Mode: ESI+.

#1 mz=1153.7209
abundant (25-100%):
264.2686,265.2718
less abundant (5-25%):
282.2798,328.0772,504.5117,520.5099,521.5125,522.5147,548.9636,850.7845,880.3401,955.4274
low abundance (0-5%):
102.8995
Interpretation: [M+H]+ of C57H104N2O21; a weak lead is GM3 d18:1/16:0, CCCCCCCCCCCCCC=CC(O)C(COC1OC(CO)C(OC2OC(CO)C(O)C(OC3(C(=O)O)CC(O)C(NC(C)=O)C(C(O)C(O)CO)O3)C2O)C(O)C1O)NC(=O)CCCCCCCCCCCCCCC or something close to it. Some main peaks are unassigned, so the spectrum may be mixed. Observed at 22.3 min.

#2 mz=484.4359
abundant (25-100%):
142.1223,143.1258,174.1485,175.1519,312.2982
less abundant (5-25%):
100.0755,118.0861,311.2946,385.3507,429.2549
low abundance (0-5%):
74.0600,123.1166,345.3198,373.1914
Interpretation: Fragments with one fitting formula: 174.1485 C9H20NO2+, 142.1223 C8H16NO+, 118.0861 C5H12NO2+, 100.0755 C5H10NO+. No formula scored well. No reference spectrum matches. Observed at 22.3 min.

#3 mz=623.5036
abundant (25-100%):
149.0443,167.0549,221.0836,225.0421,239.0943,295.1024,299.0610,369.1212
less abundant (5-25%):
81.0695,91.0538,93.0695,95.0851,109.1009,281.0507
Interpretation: Fragments with one fitting formula: 149.0443 C5H9O5+, 109.1009 C8H13+, 95.0851 C7H11+, 93.0695 C7H9+, 91.0538 C7H7+, 81.0695 C6H9+. Possible markers: 91.0538 (benzyl or tropylium). No formula scored well. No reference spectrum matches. Observed at 22.3 min.

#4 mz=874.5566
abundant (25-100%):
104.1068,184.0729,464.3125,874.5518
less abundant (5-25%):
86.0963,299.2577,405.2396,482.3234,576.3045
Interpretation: Fragments with one fitting formula: 104.1068 C5H14NO+, 86.0963 C5H12N+. Possible markers: 104.1068 (choline). No formula scored well. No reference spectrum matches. Observed at 22.3 min.

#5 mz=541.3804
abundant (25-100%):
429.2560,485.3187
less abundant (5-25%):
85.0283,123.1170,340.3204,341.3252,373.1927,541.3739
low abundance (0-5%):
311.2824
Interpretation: Tentative composition C34H54O3P+. Observed at 22.3 min.

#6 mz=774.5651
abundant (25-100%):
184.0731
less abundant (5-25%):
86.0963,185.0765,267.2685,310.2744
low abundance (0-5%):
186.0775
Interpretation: C42H81NO9P+; most likely C42H80NO9P as [M+H]+. No structure assigned. Class: Glycerophospholipids. Observed at 22.3 min.
Peak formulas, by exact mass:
310.2744 C19H36NO2+
184.0731 C5H15NO4P+
86.0963 C5H12N+

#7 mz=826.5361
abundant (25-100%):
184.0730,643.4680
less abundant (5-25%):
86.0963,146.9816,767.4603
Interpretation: Tentative composition C46H78NNaO8P+. A better scan would help confirm this. Observed at 22.3 min.
Peak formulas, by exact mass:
767.4603 C43H69NaO8P+ loss of C3H9N
146.9816 C2H5NaO4P+
86.0963 C5H12N+

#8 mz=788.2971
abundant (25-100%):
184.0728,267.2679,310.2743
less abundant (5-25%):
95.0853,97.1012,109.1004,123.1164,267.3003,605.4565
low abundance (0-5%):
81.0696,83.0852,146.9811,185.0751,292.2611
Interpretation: Fragments with one fitting formula: 123.1164 C9H15+, 109.1004 C8H13+, 97.1012 C7H13+, 95.0853 C7H11+. No formula scored well. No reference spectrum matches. Observed at 22.3 min.

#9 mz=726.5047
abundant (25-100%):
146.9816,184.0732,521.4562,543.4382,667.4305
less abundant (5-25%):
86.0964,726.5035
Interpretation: C38H74NNaO8P+; most likely C38H74NO8P as [M+Na]+. No structure assigned. Observed at 22.4 min.
Peak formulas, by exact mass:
726.5035 precursor
667.4305 C35H65NaO8P+ loss of C3H9N
521.4562 C33H61O4+
146.9816 C2H5NaO4P+
86.0964 C5H12N+

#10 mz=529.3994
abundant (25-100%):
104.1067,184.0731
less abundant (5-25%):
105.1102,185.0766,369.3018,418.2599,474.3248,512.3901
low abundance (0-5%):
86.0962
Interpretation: Fragments with one fitting formula: 104.1067 C5H14NO+. Possible markers: 104.1067 (choline). Formula candidates: C32H53N2O4+ (score 0.14, explains 49%). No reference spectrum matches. Observed at 22.4 min.

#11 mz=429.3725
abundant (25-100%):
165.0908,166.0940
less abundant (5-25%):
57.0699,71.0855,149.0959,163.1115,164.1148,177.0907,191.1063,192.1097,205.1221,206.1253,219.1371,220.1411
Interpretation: C29H49O2+; most likely C29H48O2 as [M+H]+. No structure assigned. Class: Prenol lipids. Observed at 22.4 min.
Peak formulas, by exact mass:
219.1371 C14H19O2+
205.1221 C13H17O2+
191.1063 C12H15O2+
177.0907 C11H13O2+
165.0908 C10H13O2+
163.1115 C11H15O+
149.0959 C10H13O+
71.0855 C5H11+
57.0699 C4H9+
Structure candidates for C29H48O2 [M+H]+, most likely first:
Cc1c(C)c2c(c(C)c1O)C=CC(C)(CCCC(C)CCCC(C)CCCC(C)C)O2 0.13
C=C(C)C(CCC(C)CCCC(C)C)CCC1(C)CCc2c(C)c(O)c(C)c(C)c2O1 0.03
none of these 0.84

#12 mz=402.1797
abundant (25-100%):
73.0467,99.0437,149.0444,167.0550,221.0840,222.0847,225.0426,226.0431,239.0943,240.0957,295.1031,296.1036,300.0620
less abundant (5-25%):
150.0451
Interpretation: Fragments with one fitting formula: 149.0444 C5H9O5+, 99.0437 C5H7O2+. No formula scored well. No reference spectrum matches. Observed at 22.4 min.

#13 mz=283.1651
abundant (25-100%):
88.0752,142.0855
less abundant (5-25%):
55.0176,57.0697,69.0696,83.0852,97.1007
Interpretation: Tentative composition C14H23N2O4+. Observed at 22.4 min.
Peak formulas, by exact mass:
142.0855 C7H12NO2+
97.1007 C7H13+
88.0752 C4H10NO+
83.0852 C6H11+
69.0696 C5H9+
57.0697 C4H9+
55.0176 C3H3O+

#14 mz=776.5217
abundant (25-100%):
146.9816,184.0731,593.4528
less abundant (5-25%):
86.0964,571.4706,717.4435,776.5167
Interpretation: Tentatively the lipid PC 34:4 (C42H76NO8P, [M+Na]+). Observed at 22.4 min.
Peak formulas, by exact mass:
776.5167 precursor
717.4435 C39H67NaO8P+ loss of C3H9N
571.4706 C37H63O4+
146.9816 C2H5NaO4P+
86.0964 C5H12N+

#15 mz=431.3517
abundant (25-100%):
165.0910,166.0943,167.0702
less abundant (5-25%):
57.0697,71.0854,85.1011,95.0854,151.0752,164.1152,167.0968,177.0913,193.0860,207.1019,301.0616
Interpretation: Tentative composition C28H47O3+. A better scan would help confirm this. Observed at 22.4 min.
Peak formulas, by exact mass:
207.1019 C12H15O3+
193.0860 C11H13O3+
177.0913 C11H13O2+
167.0702 C9H11O3+
165.0910 C10H13O2+
151.0752 C9H11O2+
95.0854 C7H11+
85.1011 C6H13+
71.0854 C5H11+
57.0697 C4H9+
Structure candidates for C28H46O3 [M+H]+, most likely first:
CC(=CCC1=C(O)C(C)=C(C)C(=O)C1=O)CCCC(C)CCCC(C)CCCC(C)C 0.10
COC1=CC(=O)C(C)=C(CC=C(C)CCCC(C)CCCC(C)CCCC(C)C)C1=O (in silico) 0.04
COC1=C(CC=C(C)CCCC(C)CCCC(C)CCCC(C)C)C(=O)C(C)=CC1=O 0.03
none of these 0.83

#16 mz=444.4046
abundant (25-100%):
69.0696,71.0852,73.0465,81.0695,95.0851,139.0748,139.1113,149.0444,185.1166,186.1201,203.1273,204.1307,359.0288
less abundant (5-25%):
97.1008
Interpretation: C26H54NO4+; most likely C26H50O4 as [M+NH4]+. No structure assigned. Class: Fatty Acyls. A better scan would help confirm this. Observed at 22.4 min.
Peak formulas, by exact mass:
203.1273 C10H19O4+
185.1166 C10H17O3+
139.1113 C9H15O+
139.0748 C8H11O2+
97.1008 C7H13+
95.0851 C7H11+
81.0695 C6H9+
71.0852 C5H11+
69.0696 C5H9+
Structure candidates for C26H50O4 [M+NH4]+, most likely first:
bis (2ethylhexyl) sebacate, CCCCC(CC)COC(=O)CCCCCCCCC(=O)OCC(CC)CCCC 0.20
Dioctyl sebacate, CCCCCCCCOC(=O)CCCCCCCCC(=O)OCCCCCCCC 0.08
none of these 0.72

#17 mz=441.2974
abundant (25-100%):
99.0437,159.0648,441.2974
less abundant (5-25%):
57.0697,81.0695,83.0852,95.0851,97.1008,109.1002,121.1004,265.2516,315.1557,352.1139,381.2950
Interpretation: Formula candidates: C21H46O7P+ (score 0.58, explains 72%). Top candidate: [M+H]+ of C21H45O7P. Assuming C21H46O7P+: peaks explained: 315.1557 C12H28O7P+, 265.2516 C18H33O+, 159.0648 C7H11O4+, 121.1004 C9H13+, 109.1002 C8H13+, 99.0437 C5H7O2+, 97.1008 C7H13+, 95.0851 C7H11+, 83.0852 C6H11+, 81.0695 C6H9+, 57.0697 C4H9+. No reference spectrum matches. Observed at 22.4 min.

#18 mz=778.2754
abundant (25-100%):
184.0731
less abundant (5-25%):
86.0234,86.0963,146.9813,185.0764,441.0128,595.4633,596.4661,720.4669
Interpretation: Fragments with one fitting formula: 86.0963 C5H12N+, 86.0234 C3H4NO2+. No formula scored well. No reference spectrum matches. Observed at 22.5 min.

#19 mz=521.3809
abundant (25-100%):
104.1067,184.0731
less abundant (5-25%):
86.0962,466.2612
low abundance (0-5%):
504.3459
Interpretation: Fragments with one fitting formula: 104.1067 C5H14NO+, 86.0962 C5H12N+. Possible markers: 104.1067 (choline). Formula candidates: C26H53N2O8+ (score 0.09, explains 79%). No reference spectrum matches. Observed at 22.5 min.

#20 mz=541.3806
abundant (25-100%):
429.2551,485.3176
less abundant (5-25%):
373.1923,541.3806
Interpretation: Tentative composition C34H54O3P+. Observed at 22.5 min.
Peak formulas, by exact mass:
541.3806 precursor
485.3176 C30H46O3P+ loss of C4H8
429.2551 C26H38O3P+
373.1923 C22H30O3P+

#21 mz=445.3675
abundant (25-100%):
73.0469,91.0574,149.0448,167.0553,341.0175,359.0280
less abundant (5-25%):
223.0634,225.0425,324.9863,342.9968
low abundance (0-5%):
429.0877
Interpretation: Reads as siloxane background ion. Observed at 22.5 min.

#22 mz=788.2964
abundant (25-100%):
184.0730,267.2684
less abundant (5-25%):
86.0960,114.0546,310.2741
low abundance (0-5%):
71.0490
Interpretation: Fragments with one fitting formula: 114.0546 C5H8NO2+, 86.0960 C5H12N+. No formula scored well. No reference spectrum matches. Observed at 22.5 min.

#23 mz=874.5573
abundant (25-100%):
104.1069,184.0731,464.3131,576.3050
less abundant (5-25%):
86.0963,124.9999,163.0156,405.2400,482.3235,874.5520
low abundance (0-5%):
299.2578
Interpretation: Fragments with one fitting formula: 104.1069 C5H14NO+, 86.0963 C5H12N+. Possible markers: 104.1069 (choline). No formula scored well. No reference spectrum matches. Observed at 22.5 min.

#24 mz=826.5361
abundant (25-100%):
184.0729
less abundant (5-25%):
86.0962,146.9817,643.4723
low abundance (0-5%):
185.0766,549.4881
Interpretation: Composition C46H78NNaO8P+; not identified further. Class: Glycerophospholipids. A better scan would help confirm this. Observed at 22.5 min.
Peak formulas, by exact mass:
643.4723 C43H63O4+
146.9817 C2H5NaO4P+
86.0962 C5H12N+

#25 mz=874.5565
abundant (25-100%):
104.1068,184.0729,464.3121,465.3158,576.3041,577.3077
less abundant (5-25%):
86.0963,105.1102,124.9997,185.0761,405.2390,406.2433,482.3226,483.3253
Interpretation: Fragments with one fitting formula: 104.1068 C5H14NO+, 86.0963 C5H12N+. Possible markers: 104.1068 (choline). No formula scored well. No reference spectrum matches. Observed at 22.6 min.

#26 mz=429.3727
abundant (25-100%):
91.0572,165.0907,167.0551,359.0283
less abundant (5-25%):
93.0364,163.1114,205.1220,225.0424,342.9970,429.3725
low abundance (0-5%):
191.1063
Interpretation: Reads as siloxane background ion. Observed at 22.6 min.

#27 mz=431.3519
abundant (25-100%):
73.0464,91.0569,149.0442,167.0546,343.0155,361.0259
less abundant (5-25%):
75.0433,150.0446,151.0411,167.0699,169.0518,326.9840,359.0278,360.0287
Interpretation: Fragments with one fitting formula: 149.0442 C5H9O5+, 75.0433 C3H7O2+. No formula scored well. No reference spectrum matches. Observed at 22.6 min.

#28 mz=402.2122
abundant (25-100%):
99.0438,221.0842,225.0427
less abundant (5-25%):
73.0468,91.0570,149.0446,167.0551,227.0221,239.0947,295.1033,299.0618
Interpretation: Reads as siloxane background ion. Observed at 22.6 min.

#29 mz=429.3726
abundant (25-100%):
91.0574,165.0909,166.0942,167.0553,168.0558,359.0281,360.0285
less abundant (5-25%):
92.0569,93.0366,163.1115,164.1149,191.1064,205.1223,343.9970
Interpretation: Tentative composition C29H49O2+. A better scan would help confirm this. Some main peaks are unassigned, so the spectrum may be mixed. Observed at 22.6 min.

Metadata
Source: Homo sapiens
Mass spectrometer: Orbitrap Eclipse
Preparation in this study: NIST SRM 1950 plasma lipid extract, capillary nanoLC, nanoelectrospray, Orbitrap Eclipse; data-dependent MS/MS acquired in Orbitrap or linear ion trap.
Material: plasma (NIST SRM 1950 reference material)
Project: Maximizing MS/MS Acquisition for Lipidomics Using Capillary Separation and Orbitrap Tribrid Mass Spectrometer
Keywords: lipidomics, nanoLC, tribrid instrument
